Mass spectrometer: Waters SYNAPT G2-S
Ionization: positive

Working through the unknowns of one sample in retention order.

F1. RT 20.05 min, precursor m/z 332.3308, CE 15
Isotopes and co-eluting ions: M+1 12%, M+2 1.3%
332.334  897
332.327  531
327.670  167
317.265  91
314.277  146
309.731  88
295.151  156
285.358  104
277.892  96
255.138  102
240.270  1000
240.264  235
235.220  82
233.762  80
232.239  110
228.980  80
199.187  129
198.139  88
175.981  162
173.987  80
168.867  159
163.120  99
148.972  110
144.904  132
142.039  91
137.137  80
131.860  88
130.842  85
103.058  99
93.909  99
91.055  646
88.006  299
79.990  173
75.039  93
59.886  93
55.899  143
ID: Tentatively Benzyl-dimethyl-tetradecylammonium, CCCCCCCCCCCCCC[N+](C)(C)Cc1ccccc1 or a related isomer (C23H42N, [M]+).

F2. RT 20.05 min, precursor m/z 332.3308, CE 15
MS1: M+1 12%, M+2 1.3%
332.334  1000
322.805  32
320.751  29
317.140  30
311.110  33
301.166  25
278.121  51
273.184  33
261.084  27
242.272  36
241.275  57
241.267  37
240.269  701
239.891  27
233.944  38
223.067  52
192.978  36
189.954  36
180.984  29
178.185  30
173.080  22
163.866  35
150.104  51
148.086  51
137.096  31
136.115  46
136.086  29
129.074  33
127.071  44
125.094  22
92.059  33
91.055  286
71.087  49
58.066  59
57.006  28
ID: Tentatively Benzyl-dimethyl-tetradecylammonium, CCCCCCCCCCCCCC[N+](C)(C)Cc1ccccc1 or a related isomer (C23H42N, [M]+). Likely class: Benzene and substituted derivatives.
Peak formulas, by exact mass: 240.269 = C16H34N+ | 91.055 = C7H7+ | 71.087 = C5H11+ | 58.066 = C3H8N+
Possible structures (probability): Benzyl-dimethyl-tetradecylammonium, CCCCCCCCCCCCCC[N+](C)(C)Cc1ccccc1 as [M]+ (0.62) | N-benzylhexadecan-1-amine, CCCCCCCCCCCCCCCCNCc1ccccc1 as [M+H]+ (0.04) | Piptamine(antibiotic), CCCCCCCCCCCCCCCN(C)Cc1ccccc1 as [M+H]+ (0.03) | something else (0.31)

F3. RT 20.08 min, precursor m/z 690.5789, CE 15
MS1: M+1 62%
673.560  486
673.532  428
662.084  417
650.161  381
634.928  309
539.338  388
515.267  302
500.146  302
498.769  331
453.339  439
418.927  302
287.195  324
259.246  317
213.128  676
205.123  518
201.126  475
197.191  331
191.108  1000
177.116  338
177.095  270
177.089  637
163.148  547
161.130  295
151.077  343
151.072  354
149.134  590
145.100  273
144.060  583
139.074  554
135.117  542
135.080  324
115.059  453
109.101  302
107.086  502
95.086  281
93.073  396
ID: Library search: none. No confident formula. Fragments with one fitting formula: 135.117 C10H15+, 109.101 C8H13+, 107.086 C8H11+, 95.086 C7H11+.

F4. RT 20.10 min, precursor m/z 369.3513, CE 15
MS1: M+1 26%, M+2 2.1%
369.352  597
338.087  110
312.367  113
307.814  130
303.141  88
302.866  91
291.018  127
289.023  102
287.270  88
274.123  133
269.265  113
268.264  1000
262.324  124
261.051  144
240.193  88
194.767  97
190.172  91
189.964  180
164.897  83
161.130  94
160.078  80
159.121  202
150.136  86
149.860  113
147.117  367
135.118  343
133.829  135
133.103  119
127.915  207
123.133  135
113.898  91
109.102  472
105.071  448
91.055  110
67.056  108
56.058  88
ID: Ion formula probably C27H45+. The call may need more than this one scan. Much of the strong signal is not assigned to this ion.

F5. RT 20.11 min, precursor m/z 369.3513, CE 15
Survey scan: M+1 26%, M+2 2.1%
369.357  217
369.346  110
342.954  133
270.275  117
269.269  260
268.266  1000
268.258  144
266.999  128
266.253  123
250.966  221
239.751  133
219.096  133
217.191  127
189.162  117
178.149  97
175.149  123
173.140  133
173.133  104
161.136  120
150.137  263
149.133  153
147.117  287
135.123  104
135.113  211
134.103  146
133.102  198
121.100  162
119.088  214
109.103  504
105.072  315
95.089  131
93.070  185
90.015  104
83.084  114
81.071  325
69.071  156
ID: Ion formula probably C27H45+. The call may need more than this one scan. Much of the strong signal is not assigned to this ion.

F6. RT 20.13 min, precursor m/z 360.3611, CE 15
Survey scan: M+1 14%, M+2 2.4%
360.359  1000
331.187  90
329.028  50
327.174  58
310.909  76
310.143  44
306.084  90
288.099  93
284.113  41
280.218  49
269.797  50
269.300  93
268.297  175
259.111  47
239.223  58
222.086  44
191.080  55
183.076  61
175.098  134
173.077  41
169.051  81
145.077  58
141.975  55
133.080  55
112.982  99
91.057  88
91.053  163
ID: Tentatively Cetalkonium, CCCCCCCCCCCCCCCC[N+](C)(C)Cc1ccccc1 or a related isomer (C25H46N, [M]+).

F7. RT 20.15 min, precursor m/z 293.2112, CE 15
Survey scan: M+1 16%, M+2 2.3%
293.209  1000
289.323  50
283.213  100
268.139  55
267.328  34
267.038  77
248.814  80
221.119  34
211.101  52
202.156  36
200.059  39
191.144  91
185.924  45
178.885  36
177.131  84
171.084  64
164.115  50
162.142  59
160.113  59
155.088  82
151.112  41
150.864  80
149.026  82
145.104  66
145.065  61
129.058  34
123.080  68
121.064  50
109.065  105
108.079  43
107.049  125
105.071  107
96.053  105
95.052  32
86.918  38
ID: Ion formula probably C18H29O3+. The call may need more than this one scan.

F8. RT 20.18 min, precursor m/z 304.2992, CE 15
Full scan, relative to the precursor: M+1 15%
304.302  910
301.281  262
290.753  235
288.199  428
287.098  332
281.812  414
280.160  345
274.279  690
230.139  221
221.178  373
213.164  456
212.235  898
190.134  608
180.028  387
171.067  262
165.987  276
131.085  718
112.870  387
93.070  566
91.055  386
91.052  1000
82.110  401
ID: Composition C21H38N+; not identified further. Much of the strong signal is not assigned to this ion.

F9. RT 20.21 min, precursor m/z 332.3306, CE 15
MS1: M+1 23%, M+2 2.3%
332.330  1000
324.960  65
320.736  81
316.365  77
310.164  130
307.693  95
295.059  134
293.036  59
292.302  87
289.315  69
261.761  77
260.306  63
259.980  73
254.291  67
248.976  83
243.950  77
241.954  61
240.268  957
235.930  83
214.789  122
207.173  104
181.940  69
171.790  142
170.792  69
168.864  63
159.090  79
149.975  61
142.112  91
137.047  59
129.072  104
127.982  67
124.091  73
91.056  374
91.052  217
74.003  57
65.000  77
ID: Tentatively Benzyl-dimethyl-tetradecylammonium, CCCCCCCCCCCCCC[N+](C)(C)Cc1ccccc1 or a related isomer (C23H42N, [M]+). Likely class: Benzene and substituted derivatives.
Peak formulas, by exact mass: 332.330 = C23H42N+ (precursor) | 292.302 = C20H38N+ | 240.268 = C16H34N+ | 91.056 = C7H7+ | 91.052 = C7H7+
Possible structures (probability): Benzyl-dimethyl-tetradecylammonium, CCCCCCCCCCCCCC[N+](C)(C)Cc1ccccc1 as [M]+ (0.60) | N-benzylhexadecan-1-amine, CCCCCCCCCCCCCCCCNCc1ccccc1 as [M+H]+ (0.09) | Piptamine(antibiotic), CCCCCCCCCCCCCCCN(C)Cc1ccccc1 as [M+H]+ (0.06) | something else (0.25)

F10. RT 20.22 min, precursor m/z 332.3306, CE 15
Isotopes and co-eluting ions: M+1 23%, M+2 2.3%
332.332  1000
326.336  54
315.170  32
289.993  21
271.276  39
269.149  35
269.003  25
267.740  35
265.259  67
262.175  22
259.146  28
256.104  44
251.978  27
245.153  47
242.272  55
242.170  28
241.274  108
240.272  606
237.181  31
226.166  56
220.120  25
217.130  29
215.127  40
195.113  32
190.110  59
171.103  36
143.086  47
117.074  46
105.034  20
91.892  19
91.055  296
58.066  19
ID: Composition C23H42N+; not identified further.

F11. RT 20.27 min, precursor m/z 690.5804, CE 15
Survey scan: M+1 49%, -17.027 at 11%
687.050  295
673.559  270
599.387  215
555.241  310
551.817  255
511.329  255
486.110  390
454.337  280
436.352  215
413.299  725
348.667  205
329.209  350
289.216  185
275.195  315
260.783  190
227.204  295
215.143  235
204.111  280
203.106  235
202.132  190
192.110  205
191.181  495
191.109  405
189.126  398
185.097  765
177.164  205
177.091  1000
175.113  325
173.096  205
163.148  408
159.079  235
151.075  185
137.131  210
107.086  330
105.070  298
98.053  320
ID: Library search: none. No confident formula. Fragments with one fitting formula: 163.148 C12H19+, 107.086 C8H11+.

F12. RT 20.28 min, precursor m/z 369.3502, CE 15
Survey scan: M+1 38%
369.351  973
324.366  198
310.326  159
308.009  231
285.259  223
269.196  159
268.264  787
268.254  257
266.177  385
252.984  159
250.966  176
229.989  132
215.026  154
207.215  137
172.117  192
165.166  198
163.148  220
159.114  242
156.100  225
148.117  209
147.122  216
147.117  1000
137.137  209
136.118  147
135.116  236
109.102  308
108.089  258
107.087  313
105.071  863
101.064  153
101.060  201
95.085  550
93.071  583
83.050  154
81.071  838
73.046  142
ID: Ion formula probably C27H45+. The call may need more than this one scan. Much of the strong signal is not assigned to this ion.

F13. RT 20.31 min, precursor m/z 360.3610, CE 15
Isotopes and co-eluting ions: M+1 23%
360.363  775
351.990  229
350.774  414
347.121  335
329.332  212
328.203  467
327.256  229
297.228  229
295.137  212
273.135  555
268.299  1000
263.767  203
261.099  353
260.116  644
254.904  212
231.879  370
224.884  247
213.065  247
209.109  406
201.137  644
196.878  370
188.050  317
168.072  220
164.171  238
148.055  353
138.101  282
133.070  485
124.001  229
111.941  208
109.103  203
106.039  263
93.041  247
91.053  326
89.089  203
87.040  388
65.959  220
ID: Tentatively Cetalkonium, CCCCCCCCCCCCCCCC[N+](C)(C)Cc1ccccc1 or a related isomer (C25H46N, [M]+). Much of the strong signal is not assigned to this ion.

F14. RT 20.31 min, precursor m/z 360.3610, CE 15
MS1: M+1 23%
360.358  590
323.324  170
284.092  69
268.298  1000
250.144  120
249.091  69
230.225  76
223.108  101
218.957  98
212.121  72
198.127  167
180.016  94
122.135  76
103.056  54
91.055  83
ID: Tentatively Cetalkonium, CCCCCCCCCCCCCCCC[N+](C)(C)Cc1ccccc1 or a related isomer (C25H46N, [M]+). Likely class: Benzene and substituted derivatives.
Peak formulas, by exact mass: 360.358 = C25H46N+ (precursor) | 268.298 = C18H38N+ | 91.055 = C7H7+
Possible structures for C25H46N [M]+ (probability): Cetalkonium, CCCCCCCCCCCCCCCC[N+](C)(C)Cc1ccccc1 (0.54) | benzyl-diethyl-tetradecylazanium, CCCCCCCCCCCCCC[N+](CC)(CC)Cc1ccccc1 (0.04) | something else (0.42)

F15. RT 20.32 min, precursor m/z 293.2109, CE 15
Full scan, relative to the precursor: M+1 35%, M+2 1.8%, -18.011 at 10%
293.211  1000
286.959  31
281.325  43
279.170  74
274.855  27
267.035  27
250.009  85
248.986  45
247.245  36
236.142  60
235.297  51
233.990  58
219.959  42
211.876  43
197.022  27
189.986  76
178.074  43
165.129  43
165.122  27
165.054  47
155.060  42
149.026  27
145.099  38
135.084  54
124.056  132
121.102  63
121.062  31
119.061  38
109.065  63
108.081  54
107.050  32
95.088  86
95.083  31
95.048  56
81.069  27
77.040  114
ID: Ion formula probably C18H29O3+. The call may need more than this one scan.
